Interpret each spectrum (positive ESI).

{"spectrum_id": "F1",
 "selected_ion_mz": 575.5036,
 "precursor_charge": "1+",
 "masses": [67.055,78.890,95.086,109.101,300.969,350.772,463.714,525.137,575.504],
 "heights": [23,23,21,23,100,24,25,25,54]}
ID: Ion formula probably C37H67O4+. This scan alone may not settle the call. Much of the strong signal is not assigned to this ion. Elutes at 0.5 min. Energy setting: 40.

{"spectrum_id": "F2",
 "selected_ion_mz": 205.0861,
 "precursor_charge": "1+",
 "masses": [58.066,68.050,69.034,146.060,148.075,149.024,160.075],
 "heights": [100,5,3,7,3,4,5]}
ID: By mass alone: 68.050 C4H6N+, 58.066 C3H8N+. The spectrum may be mixed. Elutes at 0.5 min. Energy setting: 40.

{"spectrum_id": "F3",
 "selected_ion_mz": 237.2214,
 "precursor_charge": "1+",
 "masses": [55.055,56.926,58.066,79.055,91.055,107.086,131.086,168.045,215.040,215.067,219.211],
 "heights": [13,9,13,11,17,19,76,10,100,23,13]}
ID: Ion formula probably C16H29O+. This scan alone may not settle the call. Much of the strong signal is not assigned to this ion. The spectrum may be mixed. Elutes at 0.5 min. Energy setting: 40.

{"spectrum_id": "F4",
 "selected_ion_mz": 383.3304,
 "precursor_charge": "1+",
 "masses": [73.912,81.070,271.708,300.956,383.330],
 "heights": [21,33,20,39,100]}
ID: Ion formula probably C27H43O+. This scan alone may not settle the call. Elutes at 0.5 min. Energy setting: 40.

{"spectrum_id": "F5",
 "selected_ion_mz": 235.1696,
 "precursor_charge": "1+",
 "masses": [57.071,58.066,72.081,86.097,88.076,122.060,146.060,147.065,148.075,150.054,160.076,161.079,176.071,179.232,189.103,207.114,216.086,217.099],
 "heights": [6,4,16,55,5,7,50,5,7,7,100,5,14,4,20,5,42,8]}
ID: By mass alone: 86.097 C5H12N+, 72.081 C4H10N+, 57.071 C4H9+. Commonly read as 86.097 (leucine or isoleucine immonium), though other structures fit. The spectrum may be mixed. Elutes at 0.5 min. Energy setting: 40.

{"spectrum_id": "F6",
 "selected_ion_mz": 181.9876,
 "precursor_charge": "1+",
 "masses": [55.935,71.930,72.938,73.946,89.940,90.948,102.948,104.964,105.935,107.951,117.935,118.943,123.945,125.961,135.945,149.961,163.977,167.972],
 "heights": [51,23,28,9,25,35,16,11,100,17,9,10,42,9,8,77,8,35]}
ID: Likely inorganic or metal-containing ion. Elutes at 0.6 min. Energy setting: 40.

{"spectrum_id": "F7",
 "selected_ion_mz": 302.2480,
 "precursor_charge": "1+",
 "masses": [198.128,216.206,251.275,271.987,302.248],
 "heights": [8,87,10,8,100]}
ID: Ion formula probably C20H32NO+. Elutes at 0.5 min. Energy setting: 40.

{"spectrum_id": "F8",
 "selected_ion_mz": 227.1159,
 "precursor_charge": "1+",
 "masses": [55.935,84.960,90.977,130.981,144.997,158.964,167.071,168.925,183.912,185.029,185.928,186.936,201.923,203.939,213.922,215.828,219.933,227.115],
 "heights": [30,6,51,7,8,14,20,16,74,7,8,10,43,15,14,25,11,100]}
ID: Likely inorganic or metal-containing ion. The spectrum may be mixed. Elutes at 0.6 min. Energy setting: 40.

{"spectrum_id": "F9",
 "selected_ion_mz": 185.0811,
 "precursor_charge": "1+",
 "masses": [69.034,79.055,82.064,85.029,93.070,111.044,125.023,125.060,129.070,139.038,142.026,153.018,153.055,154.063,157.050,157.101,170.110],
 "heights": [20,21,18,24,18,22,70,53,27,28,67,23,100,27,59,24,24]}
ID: Ion C9H13O4+, likely [M+H]+ of C9H12O4; structure open. The spectrum may be mixed. Elutes at 0.5 min. Energy setting: 40.
Annotated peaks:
- 157.050: C7H9O4+ (loss of C2H4)
- 154.063: C8H10O3+•
- 153.055: C8H9O3+ (loss of CH4O)
- 142.026: C6H6O4+•
- 125.060: C7H9O2+ (loss of C2H4O2)
- 125.023: C6H5O3+ (loss of C3H8O)
- 111.044: C6H7O2+ (loss of C3H6O2)
- 93.070: C7H9+ (loss of C2H4O4)
- 85.029: C4H5O2+ (loss of C5H8O2)
- 79.055: C6H7+ (loss of C3H6O4)
- 69.034: C4H5O+ (loss of C5H8O3)

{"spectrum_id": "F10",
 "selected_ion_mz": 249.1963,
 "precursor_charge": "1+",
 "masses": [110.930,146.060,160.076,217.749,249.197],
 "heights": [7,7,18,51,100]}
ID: Ion formula probably C15H25N2O+. This scan alone may not settle the call. The spectrum may be mixed. Elutes at 0.5 min. Energy setting: 40.

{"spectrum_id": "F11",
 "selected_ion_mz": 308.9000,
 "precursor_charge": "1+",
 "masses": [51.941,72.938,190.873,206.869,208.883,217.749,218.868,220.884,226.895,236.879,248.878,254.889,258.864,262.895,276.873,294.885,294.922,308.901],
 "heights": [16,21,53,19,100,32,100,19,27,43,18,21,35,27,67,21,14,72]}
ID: Likely inorganic or metal-containing ion. Elutes at 0.6 min. Energy setting: 40.

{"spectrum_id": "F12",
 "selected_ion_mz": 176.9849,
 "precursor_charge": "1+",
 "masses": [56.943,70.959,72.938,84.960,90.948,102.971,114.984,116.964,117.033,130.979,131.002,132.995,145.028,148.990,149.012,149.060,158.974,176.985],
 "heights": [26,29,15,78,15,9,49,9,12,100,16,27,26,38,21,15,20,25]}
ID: Likely inorganic or metal-containing ion. The spectrum may be mixed. Elutes at 0.6 min. Energy setting: 40.

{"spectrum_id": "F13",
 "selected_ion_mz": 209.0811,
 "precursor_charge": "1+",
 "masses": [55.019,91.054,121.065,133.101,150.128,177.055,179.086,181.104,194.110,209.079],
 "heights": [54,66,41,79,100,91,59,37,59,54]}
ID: Composition C11H13O4+; not identified further. The spectrum may be mixed. Elutes at 0.5 min. Energy setting: 40.
Annotated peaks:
- 209.079: C11H13O4+ (precursor)
- 177.055: C10H9O3+ (loss of CH4O)
- 121.065: C8H9O+ (loss of C3H4O3)
- 91.054: C7H7+ (loss of C4H6O4)
- 55.019: C3H3O+ (loss of C8H10O3)
Chance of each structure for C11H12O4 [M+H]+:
- Sinapaldehyde, COc1cc(C=CC=O)cc(OC)c1O 0.06
- Methyl ferulate, COC(=O)C=Cc1ccc(O)c(OC)c1 0.05
- not listed 0.89

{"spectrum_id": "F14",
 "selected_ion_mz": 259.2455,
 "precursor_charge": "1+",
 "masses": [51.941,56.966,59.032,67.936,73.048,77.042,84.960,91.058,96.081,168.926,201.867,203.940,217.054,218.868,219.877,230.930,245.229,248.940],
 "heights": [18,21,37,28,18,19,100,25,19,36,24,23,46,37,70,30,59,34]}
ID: Ion formula probably C16H35S+. Much of the strong signal is not assigned to this ion. The spectrum may be mixed. Elutes at 0.5 min. Energy setting: 40.

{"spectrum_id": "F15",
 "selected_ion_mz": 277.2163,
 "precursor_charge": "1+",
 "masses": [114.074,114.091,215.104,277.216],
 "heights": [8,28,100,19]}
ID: Ion formula probably C18H29O2+. This ion alone may not settle the call. The spectrum may be mixed. Elutes at 0.5 min. Energy setting: 40.

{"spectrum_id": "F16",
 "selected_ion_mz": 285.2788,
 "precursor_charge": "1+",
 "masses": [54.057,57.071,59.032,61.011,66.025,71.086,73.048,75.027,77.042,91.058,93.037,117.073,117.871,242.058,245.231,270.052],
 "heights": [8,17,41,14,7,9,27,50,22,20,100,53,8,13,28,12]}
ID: Ion formula probably C18H37O2+. This spectrum alone may not be enough to confirm it. Much of the strong signal is not assigned to this ion. The spectrum may be mixed. Elutes at 0.5 min. Energy setting: 40.

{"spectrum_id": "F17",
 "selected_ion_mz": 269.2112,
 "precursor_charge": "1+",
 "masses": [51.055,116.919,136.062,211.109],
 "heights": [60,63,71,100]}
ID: Ion formula probably C16H29O3+. Much of the strong signal is not assigned to this ion. The spectrum may be mixed. Elutes at 0.5 min. Energy setting: 40.

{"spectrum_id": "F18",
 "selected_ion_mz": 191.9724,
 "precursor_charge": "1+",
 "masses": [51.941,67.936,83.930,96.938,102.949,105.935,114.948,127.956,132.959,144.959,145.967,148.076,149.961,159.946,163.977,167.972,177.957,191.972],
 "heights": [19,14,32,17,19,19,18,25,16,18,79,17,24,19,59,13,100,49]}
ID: Likely inorganic or metal-containing ion. The spectrum may be mixed. Elutes at 0.6 min. Energy setting: 40.

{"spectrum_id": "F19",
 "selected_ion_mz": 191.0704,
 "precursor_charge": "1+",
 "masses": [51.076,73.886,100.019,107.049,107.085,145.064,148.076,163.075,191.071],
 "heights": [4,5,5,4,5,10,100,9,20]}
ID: Ion formula probably C11H11O3+. This ion alone may not settle the call. The spectrum may be mixed. Elutes at 0.5 min. Energy setting: 40.

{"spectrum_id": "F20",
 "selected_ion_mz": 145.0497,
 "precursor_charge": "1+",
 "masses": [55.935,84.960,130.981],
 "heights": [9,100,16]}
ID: Ion formula probably C6H9O4+. Much of the strong signal is not assigned to this ion. The spectrum may be mixed. Elutes at 0.6 min. Energy setting: 40.

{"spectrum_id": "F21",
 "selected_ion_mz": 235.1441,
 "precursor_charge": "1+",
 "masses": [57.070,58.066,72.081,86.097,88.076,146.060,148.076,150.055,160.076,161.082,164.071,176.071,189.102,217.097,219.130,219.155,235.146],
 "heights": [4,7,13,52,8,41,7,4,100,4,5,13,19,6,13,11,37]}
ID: Tentatively CC(O)CNCCc1c[nH]c2ccc(O)cc12 (C13H18N2O2, [M+H]+). The spectrum may be mixed. Elutes at 0.5 min. Energy setting: 40.
Annotated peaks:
- 235.146: C13H19N2O2+ (precursor)
- 189.102: C11H13N2O+ (loss of C2H6O)
- 176.071: C10H10NO2+ (loss of C3H9N)
- 164.071: C9H10NO2+ (loss of C4H9N)
- 160.076: C10H10NO+ (loss of C3H9NO)
- 150.055: C8H8NO2+ (loss of C5H11N)
- 148.076: C9H10NO+ (loss of C4H9NO)
- 146.060: C9H8NO+ (loss of C4H11NO)
- 88.076: C4H10NO+ (loss of C9H9NO)
- 86.097: C5H12N+ (loss of C8H7NO2)
- 72.081: C4H10N+ (loss of C9H9NO2)
- 58.066: C3H8N+ (loss of C10H11NO2)
- 57.070: C4H9+ (loss of C9H10N2O2)
Chance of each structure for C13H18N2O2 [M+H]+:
- CC(O)CNCCc1c[nH]c2ccc(O)cc12 0.53
- CC(CO)NCCc1c[nH]c2ccc(O)cc12 0.04
- not listed 0.43

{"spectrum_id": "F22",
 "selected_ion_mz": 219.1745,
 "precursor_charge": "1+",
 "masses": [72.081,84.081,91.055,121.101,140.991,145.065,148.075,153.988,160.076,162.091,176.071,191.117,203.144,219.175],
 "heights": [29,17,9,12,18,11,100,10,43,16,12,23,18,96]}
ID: By mass alone: 121.101 C9H13+, 91.055 C7H7+. The spectrum may be mixed. Elutes at 0.5 min. Energy setting: 40.

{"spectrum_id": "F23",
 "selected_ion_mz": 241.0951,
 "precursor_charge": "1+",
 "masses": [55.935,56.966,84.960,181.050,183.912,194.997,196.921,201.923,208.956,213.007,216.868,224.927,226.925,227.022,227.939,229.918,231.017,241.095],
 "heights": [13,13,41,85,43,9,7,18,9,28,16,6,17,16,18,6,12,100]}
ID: Ion formula probably C12H14N2NaO2+. This ion alone may not settle the call. Much of the strong signal is not assigned to this ion. The spectrum may be mixed. Elutes at 0.5 min. Energy setting: 40.

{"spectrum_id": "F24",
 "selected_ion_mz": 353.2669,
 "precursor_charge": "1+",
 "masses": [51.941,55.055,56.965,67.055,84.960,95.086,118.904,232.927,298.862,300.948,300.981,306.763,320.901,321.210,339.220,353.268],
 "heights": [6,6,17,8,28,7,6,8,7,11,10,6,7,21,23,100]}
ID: Ion formula probably C19H38NaO4+. This ion alone may not settle the call. Elutes at 0.5 min. Energy setting: 40.

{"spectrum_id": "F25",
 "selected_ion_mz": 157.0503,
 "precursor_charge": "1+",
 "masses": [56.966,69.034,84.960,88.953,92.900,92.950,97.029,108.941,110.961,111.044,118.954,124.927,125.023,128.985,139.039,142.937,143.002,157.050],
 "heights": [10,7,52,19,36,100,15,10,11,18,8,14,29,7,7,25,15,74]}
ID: Ion formula probably C7H9O4+. This scan alone may not settle the call. Much of the strong signal is not assigned to this ion. The spectrum may be mixed. Elutes at 0.5 min. Energy setting: 40.

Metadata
Source: Triticum aestivum
Mass spectrometer: Thermo Q Exactive HF-X Orbitrap
Sample: extract: 80% methanol; method: positive polarity, C18; strain: Zhengmai 7698; material: grain; cultivar: ZM7698; sample source: wheat grains
Project: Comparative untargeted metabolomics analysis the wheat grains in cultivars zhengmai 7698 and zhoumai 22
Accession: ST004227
